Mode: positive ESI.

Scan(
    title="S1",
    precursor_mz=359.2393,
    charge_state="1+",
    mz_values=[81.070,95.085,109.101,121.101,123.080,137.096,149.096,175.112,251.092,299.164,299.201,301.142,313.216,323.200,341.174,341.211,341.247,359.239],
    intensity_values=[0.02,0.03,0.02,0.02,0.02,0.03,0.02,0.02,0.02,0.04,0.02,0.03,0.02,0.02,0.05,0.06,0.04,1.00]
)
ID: Best ion formula, uncertain: C17H36NaO6+. Another ion of the same compound would help confirm this. Observed at 534 s.

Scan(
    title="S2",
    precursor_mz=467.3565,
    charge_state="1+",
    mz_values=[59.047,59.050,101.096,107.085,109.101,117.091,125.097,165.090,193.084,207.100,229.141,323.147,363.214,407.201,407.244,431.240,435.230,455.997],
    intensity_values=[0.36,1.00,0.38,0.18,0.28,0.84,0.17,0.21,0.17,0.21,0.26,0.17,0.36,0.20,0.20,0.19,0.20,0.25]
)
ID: Best ion formula, uncertain: C24H51O8+. Another ion of the same compound would help confirm this. Observed at 538 s.
Peaks:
- 59.050: C3H7O+
- 101.096: C6H13O+
- 107.085: C8H11+
- 109.101: C8H13+
- 117.091: C6H13O2+
- 125.097: C8H13O+
- 165.090: C10H13O2+
- 207.100: C12H15O3+

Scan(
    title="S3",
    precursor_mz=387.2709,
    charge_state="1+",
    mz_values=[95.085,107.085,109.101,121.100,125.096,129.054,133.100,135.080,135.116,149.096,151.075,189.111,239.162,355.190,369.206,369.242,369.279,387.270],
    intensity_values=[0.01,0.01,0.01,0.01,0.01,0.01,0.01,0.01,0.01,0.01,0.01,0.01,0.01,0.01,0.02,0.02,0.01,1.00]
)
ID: Best ion formula, uncertain: C19H40NaO6+. Another ion of the same compound would help confirm this. Observed at 545 s.
Peaks:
- 95.085: C7H11+
- 107.085: C8H11+
- 109.101: C8H13+
- 121.100: C9H13+
- 125.096: C8H13O+
- 129.054: C6H9O3+
- 133.100: C10H13+
- 135.080: C9H11O+
- 135.116: C10H15+
- 149.096: C10H13O+
- 151.075: C9H11O2+
- 189.111: C9H17O4+ (loss of C10H23NaO2)
- 239.162: C12H24NaO3+ (loss of C7H16O3)
- 387.270: precursor

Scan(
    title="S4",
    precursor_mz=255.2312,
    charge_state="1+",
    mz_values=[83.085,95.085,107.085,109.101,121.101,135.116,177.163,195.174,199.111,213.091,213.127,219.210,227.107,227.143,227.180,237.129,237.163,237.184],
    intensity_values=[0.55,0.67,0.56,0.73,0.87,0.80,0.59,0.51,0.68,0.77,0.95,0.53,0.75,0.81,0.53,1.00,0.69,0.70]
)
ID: Ion formula C16H31O2+; adduct and structure open. Observed at 551 s.

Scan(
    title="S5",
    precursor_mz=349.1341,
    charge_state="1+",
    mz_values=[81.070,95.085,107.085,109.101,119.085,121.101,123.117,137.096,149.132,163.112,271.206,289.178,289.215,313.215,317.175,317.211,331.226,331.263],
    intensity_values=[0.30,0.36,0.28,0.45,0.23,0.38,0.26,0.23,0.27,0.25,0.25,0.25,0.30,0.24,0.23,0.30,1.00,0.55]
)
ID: Fragments with one fitting formula: 149.132 C11H17+, 137.096 C9H13O+, 123.117 C9H15+, 121.101 C9H13+, 119.085 C9H11+, 109.101 C8H13+, 107.085 C8H11+, 95.085 C7H11+, 81.070 C6H9+. Observed at 553 s.

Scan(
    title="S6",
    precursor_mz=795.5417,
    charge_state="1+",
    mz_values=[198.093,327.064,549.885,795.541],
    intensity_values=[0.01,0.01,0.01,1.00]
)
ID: Best ion formula, uncertain: C39H80NaO14+. Another ion of the same compound would help confirm this. Observed at 560 s.

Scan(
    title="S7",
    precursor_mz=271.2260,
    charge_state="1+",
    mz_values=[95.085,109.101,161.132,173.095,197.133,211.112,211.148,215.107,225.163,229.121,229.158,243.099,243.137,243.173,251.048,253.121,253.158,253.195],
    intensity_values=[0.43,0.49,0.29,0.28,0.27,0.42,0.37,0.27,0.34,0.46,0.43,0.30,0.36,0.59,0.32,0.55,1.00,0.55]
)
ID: Best ion formula, uncertain: C16H31O3+. A better scan would help confirm this. Observed at 563 s.

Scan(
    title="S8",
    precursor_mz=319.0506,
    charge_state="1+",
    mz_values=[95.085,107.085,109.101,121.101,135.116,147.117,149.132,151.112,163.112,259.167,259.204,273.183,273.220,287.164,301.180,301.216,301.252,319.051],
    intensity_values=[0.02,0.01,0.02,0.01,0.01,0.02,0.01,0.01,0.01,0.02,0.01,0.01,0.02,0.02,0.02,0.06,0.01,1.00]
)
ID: Fragments with one fitting formula: 109.101 C8H13+, 107.085 C8H11+, 95.085 C7H11+. Observed at 563 s.

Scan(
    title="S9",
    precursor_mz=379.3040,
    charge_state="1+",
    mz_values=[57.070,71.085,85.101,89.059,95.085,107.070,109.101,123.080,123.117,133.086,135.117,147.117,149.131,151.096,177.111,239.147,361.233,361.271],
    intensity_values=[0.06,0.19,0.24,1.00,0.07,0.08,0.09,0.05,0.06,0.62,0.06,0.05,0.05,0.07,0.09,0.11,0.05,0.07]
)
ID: Tentatively 2-[2-[2-[2-(2-decoxyethoxy)ethoxy]ethoxy]ethoxy]ethanol, CCCCCCCCCCOCCOCCOCCOCCOCCO or a related isomer (C20H42O6, [M+H]+). Observed at 568 s.
Peaks:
- 57.070: C4H9+
- 71.085: C5H11+
- 85.101: C6H13+
- 89.059: C4H9O2+
- 95.085: C7H11+
- 107.070: C4H11O3+
- 109.101: C8H13+
- 123.080: C8H11O+
- 123.117: C9H15+
- 133.086: C6H13O3+
- 135.117: C10H15+
- 147.117: C11H15+
- 149.131: C11H17+
- 151.096: C6H15O4+
- 177.111: C8H17O4+
- 239.147: C10H23O6+ (loss of C10H20)
Chance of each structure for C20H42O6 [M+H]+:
- 2-[2-[2-[2-(2-decoxyethoxy)ethoxy]ethoxy]ethoxy]ethanol, CCCCCCCCCCOCCOCCOCCOCCOCCO, p=0.60
- CCCCCCC(C)CCOCCOCCOCCOCCOCCO, p=0.06
- not listed, p=0.34

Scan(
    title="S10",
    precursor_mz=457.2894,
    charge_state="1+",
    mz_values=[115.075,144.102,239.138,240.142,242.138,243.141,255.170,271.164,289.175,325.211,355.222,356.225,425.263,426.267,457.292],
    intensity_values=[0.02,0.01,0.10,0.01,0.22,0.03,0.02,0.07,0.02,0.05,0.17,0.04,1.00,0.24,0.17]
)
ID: Best ion formula, uncertain: C23H41N2O7+. Observed at 569 s.
Peaks:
- 239.138: C12H19N2O3+
- 242.138: C12H20NO4+
- 271.164: C13H23N2O4+ (loss of C10H18O3)
- 325.211: C17H29N2O4+ (loss of C6H12O3)
- 355.222: C18H31N2O5+ (loss of C5H10O2)
- 425.263: C22H37N2O6+ (loss of CH4O)
- 457.292: precursor

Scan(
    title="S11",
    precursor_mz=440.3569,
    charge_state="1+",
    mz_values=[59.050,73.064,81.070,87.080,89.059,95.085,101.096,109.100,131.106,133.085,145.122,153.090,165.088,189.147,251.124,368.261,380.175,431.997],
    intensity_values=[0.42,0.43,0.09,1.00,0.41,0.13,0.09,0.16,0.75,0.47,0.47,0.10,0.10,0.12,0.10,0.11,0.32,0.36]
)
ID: Fragments with one fitting formula: 145.122 C8H17O2+, 133.085 C6H13O3+, 131.106 C7H15O2+, 109.100 C8H13+, 101.096 C6H13O+, 95.085 C7H11+, 89.059 C4H9O2+, 81.070 C6H9+, 59.050 C3H7O+. Commonly read as 133.085 (polyethylene glycol unit), 89.059 (polyethylene glycol unit), though other structures fit. Observed at 569 s.

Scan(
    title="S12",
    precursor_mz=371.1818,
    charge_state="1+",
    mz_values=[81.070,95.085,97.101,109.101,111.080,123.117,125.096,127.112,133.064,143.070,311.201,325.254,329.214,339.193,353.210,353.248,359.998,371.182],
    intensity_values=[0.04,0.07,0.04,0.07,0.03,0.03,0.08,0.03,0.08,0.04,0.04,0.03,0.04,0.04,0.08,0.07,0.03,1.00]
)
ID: C20H28NaO5+; most likely C20H28O5 as [M+Na]+. No structure assigned. A better scan would help confirm this. Observed at 571 s.
Peaks:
- 81.070: C6H9+
- 95.085: C7H11+
- 97.101: C7H13+
- 109.101: C8H13+
- 111.080: C7H11O+
- 123.117: C9H15+
- 125.096: C8H13O+
- 127.112: C8H15O+
- 133.064: C9H9O+
- 143.070: C7H11O3+
- 371.182: precursor

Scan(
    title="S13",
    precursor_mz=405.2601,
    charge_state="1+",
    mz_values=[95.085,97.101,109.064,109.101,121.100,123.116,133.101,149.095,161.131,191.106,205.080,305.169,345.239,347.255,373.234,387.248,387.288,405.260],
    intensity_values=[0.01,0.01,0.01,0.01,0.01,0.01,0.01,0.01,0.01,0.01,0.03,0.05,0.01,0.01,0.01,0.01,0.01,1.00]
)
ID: C22H38NaO5+; most likely C22H38O5 as [M+Na]+. No structure assigned. Observed at 574 s.
Peaks:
- 95.085: C7H11+
- 97.101: C7H13+
- 109.064: C7H9O+
- 109.101: C8H13+
- 121.100: C9H13+
- 123.116: C9H15+
- 133.101: C10H13+
- 149.095: C10H13O+
- 161.131: C12H17+
- 191.106: C12H15O2+
- 345.239: C20H34NaO3+ (loss of C2H4O2)
- 347.255: C20H36NaO3+ (loss of C2H2O2)
- 373.234: C21H34NaO4+ (loss of CH4O)
- 387.248: C22H36NaO4+ (loss of H2O)
- 405.260: precursor

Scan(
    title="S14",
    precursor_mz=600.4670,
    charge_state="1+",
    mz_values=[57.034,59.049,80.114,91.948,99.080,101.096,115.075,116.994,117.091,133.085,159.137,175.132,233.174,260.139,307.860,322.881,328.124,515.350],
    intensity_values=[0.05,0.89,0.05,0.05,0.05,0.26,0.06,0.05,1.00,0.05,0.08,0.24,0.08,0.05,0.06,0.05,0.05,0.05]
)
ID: C30H66NO10+; most likely C30H62O10 as [M+NH4]+. No structure assigned. Observed at 579 s.
Peaks:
- 57.034: C3H5O+
- 59.049: C3H7O+
- 99.080: C6H11O+
- 101.096: C6H13O+
- 115.075: C6H11O2+
- 117.091: C6H13O2+
- 133.085: C6H13O3+
- 159.137: C9H19O2+
- 175.132: C9H19O3+
- 233.174: C12H25O4+

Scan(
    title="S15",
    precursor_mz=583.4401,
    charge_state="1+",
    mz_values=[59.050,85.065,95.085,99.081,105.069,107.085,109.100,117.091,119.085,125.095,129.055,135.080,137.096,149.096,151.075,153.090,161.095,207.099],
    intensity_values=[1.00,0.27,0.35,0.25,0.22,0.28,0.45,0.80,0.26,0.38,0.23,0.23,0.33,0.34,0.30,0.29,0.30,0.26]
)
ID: C30H63O10+; most likely C30H62O10 as [M+H]+. No structure assigned. A better scan would help confirm this. Observed at 579 s.
Peaks:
- 59.050: C3H7O+
- 85.065: C5H9O+
- 95.085: C7H11+
- 99.081: C6H11O+
- 105.069: C8H9+
- 107.085: C8H11+
- 109.100: C8H13+
- 117.091: C6H13O2+
- 119.085: C9H11+
- 125.095: C8H13O+
- 129.055: C6H9O3+
- 135.080: C9H11O+
- 137.096: C9H13O+
- 149.096: C10H13O+
- 151.075: C9H11O2+
- 153.090: C9H13O2+
- 161.095: C11H13O+

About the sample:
Source given for the study: environmental samples
Instrument: LTQ Orbitrap Elite
Study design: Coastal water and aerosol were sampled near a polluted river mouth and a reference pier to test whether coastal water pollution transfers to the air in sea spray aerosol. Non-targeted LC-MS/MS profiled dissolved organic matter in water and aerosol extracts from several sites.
Run details: latitude and longitude as deposited: 32.63 N, 117.14 W; setting: coastal air; method: LC-MS/MS positive mode, LTQ Orbitrap Elite; material: aerosol
Project: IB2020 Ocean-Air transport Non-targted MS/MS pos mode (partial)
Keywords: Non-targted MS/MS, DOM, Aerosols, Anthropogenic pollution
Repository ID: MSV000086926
